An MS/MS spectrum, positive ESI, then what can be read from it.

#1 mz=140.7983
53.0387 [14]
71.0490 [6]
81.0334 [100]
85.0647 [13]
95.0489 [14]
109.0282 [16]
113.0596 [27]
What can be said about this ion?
No formula scored well. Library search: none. Retention 87 s.

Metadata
The study covers: Aspergillaceae sp., Meruliaceae sp.
MS platform: Q Exactive Plus
Material: unwetted wood shavings
Extract: 50/50 methanol/water
Dataset: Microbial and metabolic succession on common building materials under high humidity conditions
